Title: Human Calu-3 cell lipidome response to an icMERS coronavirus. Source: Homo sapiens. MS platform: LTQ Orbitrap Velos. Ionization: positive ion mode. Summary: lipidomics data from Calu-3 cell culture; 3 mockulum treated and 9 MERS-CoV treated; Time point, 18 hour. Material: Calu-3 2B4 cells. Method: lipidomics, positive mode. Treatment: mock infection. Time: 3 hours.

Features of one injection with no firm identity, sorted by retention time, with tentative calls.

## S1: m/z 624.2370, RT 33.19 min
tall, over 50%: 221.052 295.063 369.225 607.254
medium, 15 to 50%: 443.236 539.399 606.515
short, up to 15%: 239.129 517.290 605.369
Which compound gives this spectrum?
Likely siloxane background ion. A better scan would help confirm this.

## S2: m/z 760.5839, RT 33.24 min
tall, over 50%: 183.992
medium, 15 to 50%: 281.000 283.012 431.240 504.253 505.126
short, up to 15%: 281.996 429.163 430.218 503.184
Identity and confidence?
Ion formula probably C42H83NO8P+.

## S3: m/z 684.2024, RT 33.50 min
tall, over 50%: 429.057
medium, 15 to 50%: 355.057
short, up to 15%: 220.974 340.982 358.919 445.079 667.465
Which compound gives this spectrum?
Likely siloxane background ion. A better scan would help confirm this.

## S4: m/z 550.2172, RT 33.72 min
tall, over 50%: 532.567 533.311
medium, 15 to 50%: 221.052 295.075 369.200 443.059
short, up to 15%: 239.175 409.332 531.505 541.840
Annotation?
Likely siloxane background ion. A better scan would help confirm this.

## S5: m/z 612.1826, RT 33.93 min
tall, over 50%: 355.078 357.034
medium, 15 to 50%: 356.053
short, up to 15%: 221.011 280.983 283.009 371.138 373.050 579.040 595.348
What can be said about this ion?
Likely siloxane background ion.

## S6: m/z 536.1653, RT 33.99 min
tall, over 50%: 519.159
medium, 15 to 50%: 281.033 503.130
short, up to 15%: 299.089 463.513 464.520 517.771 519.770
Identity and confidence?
Likely siloxane background ion. A better scan would help confirm this.

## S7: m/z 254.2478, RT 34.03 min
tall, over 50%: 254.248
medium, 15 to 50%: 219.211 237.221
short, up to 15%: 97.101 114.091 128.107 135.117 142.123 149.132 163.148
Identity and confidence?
A weak lead: FA 16:1 amide, C16H31NO, [M+H]+.
Peaks: 97.101: C7H13+ | 114.091: C6H12NO+ | 128.107: C7H14NO+ | 135.117: C10H15+ | 142.123: C8H16NO+ | 219.211: C16H27+ (loss of H2O + NH3) | 237.221: C16H29O+ (loss of NH3) | 254.248: C16H32NO+ precursor

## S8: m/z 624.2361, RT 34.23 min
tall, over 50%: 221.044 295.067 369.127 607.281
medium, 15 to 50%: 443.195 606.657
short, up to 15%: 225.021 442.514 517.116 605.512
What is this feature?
Likely siloxane background ion. A better scan would help confirm this.

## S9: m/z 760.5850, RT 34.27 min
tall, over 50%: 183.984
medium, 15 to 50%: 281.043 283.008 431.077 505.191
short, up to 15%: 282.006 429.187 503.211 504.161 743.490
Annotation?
Ion formula probably C42H83NO8P+. A better scan would help confirm this. Much of the strong signal is not assigned to this ion.

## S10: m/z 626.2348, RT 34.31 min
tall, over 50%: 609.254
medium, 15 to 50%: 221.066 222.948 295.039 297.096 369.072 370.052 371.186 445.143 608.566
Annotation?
Likely siloxane background ion. A better scan would help confirm this.

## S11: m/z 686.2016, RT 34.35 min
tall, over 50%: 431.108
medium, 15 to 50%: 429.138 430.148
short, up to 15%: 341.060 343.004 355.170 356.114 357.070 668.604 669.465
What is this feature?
Likely siloxane background ion. A better scan would help confirm this.

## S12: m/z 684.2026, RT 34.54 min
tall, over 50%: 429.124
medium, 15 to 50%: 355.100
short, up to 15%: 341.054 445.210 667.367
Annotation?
Likely siloxane background ion. A better scan would help confirm this.

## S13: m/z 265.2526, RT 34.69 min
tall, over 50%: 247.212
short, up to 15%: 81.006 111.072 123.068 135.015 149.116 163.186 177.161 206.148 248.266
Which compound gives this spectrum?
Ion formula probably C18H33O+. This ion alone may not settle the call. Much of the strong signal is not assigned to this ion.

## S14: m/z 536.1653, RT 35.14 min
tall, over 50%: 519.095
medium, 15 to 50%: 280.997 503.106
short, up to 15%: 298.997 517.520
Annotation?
Likely siloxane background ion. A better scan would help confirm this.

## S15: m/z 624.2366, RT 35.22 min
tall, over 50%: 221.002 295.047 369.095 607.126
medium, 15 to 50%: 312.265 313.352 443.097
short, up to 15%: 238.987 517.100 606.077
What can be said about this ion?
Likely siloxane background ion. A better scan would help confirm this.

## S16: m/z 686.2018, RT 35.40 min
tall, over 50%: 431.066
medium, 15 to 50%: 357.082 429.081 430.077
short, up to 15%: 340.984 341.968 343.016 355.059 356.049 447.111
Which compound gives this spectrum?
Likely siloxane background ion. A better scan would help confirm this.

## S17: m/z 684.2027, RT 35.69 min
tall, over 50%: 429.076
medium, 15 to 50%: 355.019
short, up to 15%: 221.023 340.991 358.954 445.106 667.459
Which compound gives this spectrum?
Likely siloxane background ion. A better scan would help confirm this.

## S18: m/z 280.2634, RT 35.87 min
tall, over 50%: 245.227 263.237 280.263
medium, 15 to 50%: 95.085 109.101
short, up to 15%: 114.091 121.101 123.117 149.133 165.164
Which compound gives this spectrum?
Probably FA 18:2 amide, C18H33NO, as [M+H]+.
Peaks: 95.085: C7H11+ | 109.101: C8H13+ | 114.091: C6H12NO+ | 121.101: C9H13+ | 123.117: C9H15+ | 149.133: C11H17+ | 165.164: C12H21+ | 245.227: C18H29+ (loss of H2O + NH3) | 263.237: C18H31O+ (loss of NH3) | 280.263: C18H34NO+ precursor

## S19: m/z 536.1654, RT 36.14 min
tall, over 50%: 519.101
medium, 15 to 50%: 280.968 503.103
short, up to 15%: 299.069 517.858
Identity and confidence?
Likely siloxane background ion. A better scan would help confirm this.

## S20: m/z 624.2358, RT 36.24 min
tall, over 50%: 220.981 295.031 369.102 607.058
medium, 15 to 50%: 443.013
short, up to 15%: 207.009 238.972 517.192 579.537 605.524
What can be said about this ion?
Likely siloxane background ion. A better scan would help confirm this.

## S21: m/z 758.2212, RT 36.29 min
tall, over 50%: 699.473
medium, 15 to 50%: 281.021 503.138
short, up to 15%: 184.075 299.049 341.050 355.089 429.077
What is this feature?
Likely siloxane background ion. A better scan would help confirm this.

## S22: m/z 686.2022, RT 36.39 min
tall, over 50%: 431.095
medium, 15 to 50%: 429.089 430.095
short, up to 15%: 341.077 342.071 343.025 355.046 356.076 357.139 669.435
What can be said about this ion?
Likely siloxane background ion. A better scan would help confirm this.

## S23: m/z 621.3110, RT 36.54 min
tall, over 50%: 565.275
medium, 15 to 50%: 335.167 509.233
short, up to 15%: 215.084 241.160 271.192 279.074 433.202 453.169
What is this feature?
Ion formula C33H51O7P2+; adduct and structure open. A better scan would help confirm this.

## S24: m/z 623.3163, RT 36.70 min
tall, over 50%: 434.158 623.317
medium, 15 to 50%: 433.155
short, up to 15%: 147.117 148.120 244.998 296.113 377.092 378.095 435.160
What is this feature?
Ion formula probably C33H51O7P2+. The selected precursor is its M+2 isotope peak.

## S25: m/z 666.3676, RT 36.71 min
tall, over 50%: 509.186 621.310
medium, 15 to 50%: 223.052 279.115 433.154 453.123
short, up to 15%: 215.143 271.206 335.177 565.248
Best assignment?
Mass differences fit C2H7N to 621.310. Tentative formulas, best first: C35H58NO7P2+ 0.38.

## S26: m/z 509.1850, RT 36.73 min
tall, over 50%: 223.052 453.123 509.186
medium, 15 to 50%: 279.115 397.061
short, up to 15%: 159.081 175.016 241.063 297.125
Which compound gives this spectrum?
Likely metal adduct ion.

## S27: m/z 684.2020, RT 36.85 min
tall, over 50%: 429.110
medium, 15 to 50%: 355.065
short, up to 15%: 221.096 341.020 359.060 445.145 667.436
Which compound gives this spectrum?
Likely siloxane background ion. A better scan would help confirm this.

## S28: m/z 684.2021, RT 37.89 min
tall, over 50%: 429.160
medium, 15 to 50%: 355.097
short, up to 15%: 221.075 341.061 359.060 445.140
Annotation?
Likely siloxane background ion. A better scan would help confirm this.

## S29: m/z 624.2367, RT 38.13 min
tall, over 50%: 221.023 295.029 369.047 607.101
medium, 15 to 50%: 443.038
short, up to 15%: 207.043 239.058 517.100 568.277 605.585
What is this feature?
Likely siloxane background ion. A better scan would help confirm this.

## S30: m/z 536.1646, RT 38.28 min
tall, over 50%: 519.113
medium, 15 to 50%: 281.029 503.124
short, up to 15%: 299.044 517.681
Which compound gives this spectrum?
Likely siloxane background ion. A better scan would help confirm this.

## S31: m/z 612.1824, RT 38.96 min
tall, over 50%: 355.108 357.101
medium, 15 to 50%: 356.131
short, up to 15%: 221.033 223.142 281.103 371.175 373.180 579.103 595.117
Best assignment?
Likely siloxane background ion. A better scan would help confirm this.

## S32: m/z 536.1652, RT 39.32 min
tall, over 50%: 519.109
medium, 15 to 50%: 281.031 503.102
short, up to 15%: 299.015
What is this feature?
Likely siloxane background ion. A better scan would help confirm this.

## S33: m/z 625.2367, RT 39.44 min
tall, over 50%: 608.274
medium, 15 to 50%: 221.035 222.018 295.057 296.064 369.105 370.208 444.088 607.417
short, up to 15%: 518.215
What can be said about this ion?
Likely siloxane background ion. A better scan would help confirm this.

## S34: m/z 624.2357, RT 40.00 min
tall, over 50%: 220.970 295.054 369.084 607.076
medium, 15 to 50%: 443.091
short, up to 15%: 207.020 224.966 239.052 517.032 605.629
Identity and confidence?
Likely siloxane background ion. A better scan would help confirm this.
